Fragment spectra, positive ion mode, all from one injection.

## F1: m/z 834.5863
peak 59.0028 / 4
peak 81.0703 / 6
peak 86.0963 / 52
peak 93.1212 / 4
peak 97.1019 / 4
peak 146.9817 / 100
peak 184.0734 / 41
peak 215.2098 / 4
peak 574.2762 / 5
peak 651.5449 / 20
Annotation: Best ion formula, uncertain: C48H83NO8P+. What was isolated is the M+2 isotope of that ion. Retention 7.5 min.

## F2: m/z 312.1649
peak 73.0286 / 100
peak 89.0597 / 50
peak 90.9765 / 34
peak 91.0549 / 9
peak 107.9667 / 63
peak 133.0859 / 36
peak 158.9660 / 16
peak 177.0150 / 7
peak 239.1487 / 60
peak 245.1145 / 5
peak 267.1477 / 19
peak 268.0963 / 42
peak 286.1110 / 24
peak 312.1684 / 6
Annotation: Best ion formula, uncertain: C12H26NO8+. Class: Carboxylic acids and derivatives. A better scan would help confirm this. Retention 7.5 min.
Ranked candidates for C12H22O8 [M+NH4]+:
O=COCCOCCOCCOCCOCCOC=O (in silico) (14%)
not listed (86%)
Peaks:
m/z 312.1684 C12H26NO8+ (precursor)
m/z 239.1487 C10H23O6+ loss of C2H3NO2
m/z 133.0859 C6H13O3+
m/z 91.0549 C7H7+
m/z 89.0597 C4H9O2+
m/z 73.0286 C3H5O2+

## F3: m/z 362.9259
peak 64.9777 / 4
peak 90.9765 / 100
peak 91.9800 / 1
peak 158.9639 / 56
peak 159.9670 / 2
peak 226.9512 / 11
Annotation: Likely salt cluster ion: C5H5O10Na6+. Retention 7.5 min.

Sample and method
Source: Homo sapiens
Acquired on: Q Exactive
Preparation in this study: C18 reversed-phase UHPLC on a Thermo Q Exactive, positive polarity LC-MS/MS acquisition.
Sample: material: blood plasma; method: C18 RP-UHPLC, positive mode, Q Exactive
Study: ONR HumanStudy
